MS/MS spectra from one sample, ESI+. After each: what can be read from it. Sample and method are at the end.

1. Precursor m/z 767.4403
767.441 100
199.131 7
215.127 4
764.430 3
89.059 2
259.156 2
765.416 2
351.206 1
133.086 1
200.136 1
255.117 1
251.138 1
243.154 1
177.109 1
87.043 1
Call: Low-mass fragments fit 133.086 C6H13O3+, 89.059 C4H9O2+. No confident formula. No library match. Retention 4.9 min.

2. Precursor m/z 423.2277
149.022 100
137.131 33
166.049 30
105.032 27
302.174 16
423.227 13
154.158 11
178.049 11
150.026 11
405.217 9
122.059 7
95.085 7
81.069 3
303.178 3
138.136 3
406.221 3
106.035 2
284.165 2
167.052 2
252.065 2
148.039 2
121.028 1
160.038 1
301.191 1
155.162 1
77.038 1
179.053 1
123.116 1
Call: Likely formula C25H30N2O4 ([M+H]+, ion C25H31N2O4+). A better scan would help confirm this. Confidence 0.91. Retention 5.2 min.
Fragment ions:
423.227 C25H31N2O4+ precursor
405.217 C25H29N2O3+ loss of H2O
302.174 C18H24NO3+
166.049 C8H8NO3+
154.158 C10H20N+
149.022 C8H5O3+
105.032 C7H5O+
95.085 C7H11+

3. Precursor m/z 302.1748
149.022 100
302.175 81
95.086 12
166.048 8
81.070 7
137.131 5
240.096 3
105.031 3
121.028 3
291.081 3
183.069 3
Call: Low-mass fragments fit 95.086 C7H11+, 81.070 C6H9+. No confident formula. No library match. Retention 5.2 min.

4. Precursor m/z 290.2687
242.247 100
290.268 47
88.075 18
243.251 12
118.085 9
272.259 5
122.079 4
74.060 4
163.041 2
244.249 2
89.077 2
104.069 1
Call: The ion is C16H36NO3+. A better scan would help confirm this. Confidence 0.92. Retention 5.3 min.
Possible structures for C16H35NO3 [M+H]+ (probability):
N,N-bis(2-hydroxyethyl)dodecan-1-amine oxide, CCCCCCCCCCCC[N+]([O-])(CCO)CCO: 0.30
other: 0.70
Fragment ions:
290.268 C16H36NO3+ precursor
272.259 C16H34NO2+ loss of H2O
242.247 C15H32NO+ loss of CH4O2
88.075 C4H10NO+

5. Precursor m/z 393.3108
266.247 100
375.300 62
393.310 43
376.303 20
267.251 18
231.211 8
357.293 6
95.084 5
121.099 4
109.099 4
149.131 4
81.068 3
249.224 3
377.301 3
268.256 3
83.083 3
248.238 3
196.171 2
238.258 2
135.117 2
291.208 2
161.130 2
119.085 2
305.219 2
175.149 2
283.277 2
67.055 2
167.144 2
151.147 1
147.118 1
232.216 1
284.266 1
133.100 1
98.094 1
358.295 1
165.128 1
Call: Mass differences fit H2O to 375.300. Formula candidates: C23H41N2O3+ (score 0.92, explains 39%). Top candidate: [M+H]+ of C23H40N2O3. If C23H41N2O3+: fragment formulas: 375.300 C23H39N2O2+, 266.247 C17H32NO+, 231.211 C17H27+. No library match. Retention 5.4 min.

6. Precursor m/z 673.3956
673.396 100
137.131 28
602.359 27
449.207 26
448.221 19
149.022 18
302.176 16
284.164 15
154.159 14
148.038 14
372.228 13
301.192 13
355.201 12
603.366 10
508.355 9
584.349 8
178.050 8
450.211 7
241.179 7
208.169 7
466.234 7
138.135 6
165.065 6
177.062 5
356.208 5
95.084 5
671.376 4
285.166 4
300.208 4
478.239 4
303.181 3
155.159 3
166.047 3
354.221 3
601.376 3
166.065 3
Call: Best ion formula, uncertain: C39H53N4O6+. Confidence 0.64. Retention 5.5 min.
Fragment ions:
673.396 C39H53N4O6+ precursor
602.359 C36H48N3O5+ loss of C3H5NO
466.234 C26H32N3O5+
449.207 C26H29N2O5+
448.221 C26H30N3O4+
372.228 C21H30N3O3+
355.201 C21H27N2O3+
354.221 C26H28N+
302.176 C18H24NO3+
301.192 C18H25N2O2+
300.208 C20H28O2+•
284.164 C18H22NO2+
241.179 C14H25O3+
208.169 C13H22NO+
178.050 C9H8NO3+
177.062 C4H9N4O4+
166.065 C12H8N+
165.065 C8H9N2O2+
154.159 C10H20N+
149.022 C8H5O3+
137.131 C10H17+

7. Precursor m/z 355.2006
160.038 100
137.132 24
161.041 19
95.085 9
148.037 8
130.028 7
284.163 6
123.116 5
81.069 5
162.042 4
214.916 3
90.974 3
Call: Best ion formula, uncertain: C21H27N2O3+. Likely class: Isoindoles and derivatives. Confidence 0.85. Retention 5.5 min.
Fragment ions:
160.038 C9H6NO2+
137.132 C10H17+
123.116 C9H15+
95.085 C7H11+

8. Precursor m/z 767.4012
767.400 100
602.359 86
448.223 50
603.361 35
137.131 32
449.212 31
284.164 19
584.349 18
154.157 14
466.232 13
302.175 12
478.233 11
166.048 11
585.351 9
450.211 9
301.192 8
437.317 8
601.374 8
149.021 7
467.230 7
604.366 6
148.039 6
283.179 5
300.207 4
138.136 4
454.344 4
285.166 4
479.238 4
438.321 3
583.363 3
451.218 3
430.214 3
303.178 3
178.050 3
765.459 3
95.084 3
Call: Likely formula C44H54N4O8 ([M+H]+, ion C44H55N4O8+). Confidence 0.80. Retention 5.6 min.
Fragment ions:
767.400 C44H55N4O8+ precursor
602.359 C36H48N3O5+
585.351 C33H49N2O7+
478.233 C27H32N3O5+
466.232 C26H32N3O5+
450.211 C23H32NO8+
448.223 C26H30N3O4+
437.317 C28H41N2O2+
302.175 C18H24NO3+
300.207 C18H26N3O+
284.164 C18H22NO2+
283.179 C18H23N2O+
166.048 C6H6N4O2+•
148.039 C8H6NO2+

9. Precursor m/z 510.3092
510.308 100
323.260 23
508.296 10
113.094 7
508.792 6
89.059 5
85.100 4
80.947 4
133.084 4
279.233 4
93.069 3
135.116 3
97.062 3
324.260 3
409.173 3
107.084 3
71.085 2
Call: Low-mass fragments fit 135.116 C10H15+, 71.085 C5H11+. No confident formula. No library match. Retention 5.8 min.

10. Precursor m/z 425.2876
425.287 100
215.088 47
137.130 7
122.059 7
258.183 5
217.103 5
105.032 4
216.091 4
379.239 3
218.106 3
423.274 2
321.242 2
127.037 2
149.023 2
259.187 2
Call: Likely formula C22H42O6 ([M+Na]+, ion C22H42NaO6+). A better scan would help confirm this. Confidence 0.70. Retention 5.9 min.
Fragment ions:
425.287 C22H42NaO6+ precursor
321.242 C20H33O3+
215.088 C8H16NaO5+
105.032 C5H6NaO+

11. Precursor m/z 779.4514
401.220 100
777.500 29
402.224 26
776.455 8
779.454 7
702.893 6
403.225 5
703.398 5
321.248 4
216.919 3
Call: Likely formula C24H30N2O2 ([2M+Na]+, ion C48H60N4NaO4+). This ion alone may not settle the call. Confidence 0.79. Retention 5.9 min.
Fragment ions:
779.454 C48H60N4NaO4+ precursor
401.220 C24H30N2NaO2+
321.248 C14H33N4O4+

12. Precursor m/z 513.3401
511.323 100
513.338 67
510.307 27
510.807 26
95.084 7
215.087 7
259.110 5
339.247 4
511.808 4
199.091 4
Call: Best ion formula, uncertain: C26H50NaO8+. A better scan would help confirm this. Retention 6.0 min.

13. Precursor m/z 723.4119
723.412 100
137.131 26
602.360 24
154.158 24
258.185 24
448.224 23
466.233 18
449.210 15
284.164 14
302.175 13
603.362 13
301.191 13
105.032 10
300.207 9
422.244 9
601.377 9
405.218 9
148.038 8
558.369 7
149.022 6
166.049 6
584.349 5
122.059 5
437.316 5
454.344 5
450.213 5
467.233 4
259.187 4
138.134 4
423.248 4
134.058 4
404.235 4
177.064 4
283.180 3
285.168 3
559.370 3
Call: Likely formula C43H54N4O6 ([M+H]+, ion C43H55N4O6+). Confidence 0.80. Retention 6.0 min.
Fragment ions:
723.412 C43H55N4O6+ precursor
601.377 C41H49N2O2+
558.369 C35H48N3O3+
467.233 C30H31N2O3+
466.233 C26H32N3O5+
449.210 C31H29O3+
437.316 C28H41N2O2+
422.244 C25H32N3O3+
405.218 C25H29N2O3+
404.235 C27H32O3+•
302.175 C18H24NO3+
301.191 C18H25N2O2+
300.207 C18H26N3O+
284.164 C18H22NO2+
283.180 C18H23N2O+
258.185 C17H24NO+
166.049 C8H8NO3+
148.038 C8H6NO2+
137.131 C10H17+
134.058 C6H6N4+•
122.059 C7H8NO+
105.032 C5H3N3+•

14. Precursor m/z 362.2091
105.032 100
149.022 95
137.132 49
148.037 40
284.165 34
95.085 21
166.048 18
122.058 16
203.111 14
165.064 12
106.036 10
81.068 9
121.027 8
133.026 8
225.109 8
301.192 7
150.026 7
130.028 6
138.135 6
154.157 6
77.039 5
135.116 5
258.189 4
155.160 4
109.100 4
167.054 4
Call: Low-mass fragments fit 137.132 C10H17+, 95.085 C7H11+, 77.039 C6H5+. No confident formula. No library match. Retention 6.0 min.

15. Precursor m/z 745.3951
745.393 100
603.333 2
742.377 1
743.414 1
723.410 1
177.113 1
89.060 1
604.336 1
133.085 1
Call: Best ion formula, uncertain: C43H54N4NaO6+. This ion alone may not settle the call. Confidence 0.75. Retention 6.0 min.

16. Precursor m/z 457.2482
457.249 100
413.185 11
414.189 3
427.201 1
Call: The ion is C29H33N2O3+. Likely class: Benzopyrans. Confidence 0.98. Retention 6.1 min.
Possible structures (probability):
CCN(CC)c1ccc2c(-c3ccccc3C(=O)OC)c3ccc(=[N+](CC)CC)cc-3oc2c1 as [M]+: 0.26
CCN(CC)c1ccc2c(c1)Oc1cc(N(CC)CC)ccc1C21OC(=O)c2cc(C)ccc21 as [M+H]+: 0.04
other: 0.70
Fragment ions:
457.249 C29H33N2O3+ precursor
427.201 C27H27N2O3+ loss of C2H6
413.185 C26H25N2O3+ loss of C3H8

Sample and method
Source given for the study: Marine Sediment
Acquired on: impact
This injection: method: C18 RP-UHPLC, positive mode, Bruker maXis Impact; material: marine reef sediment; extract: 50% methanol
Project: SEED Sediment Samples Dec 2018
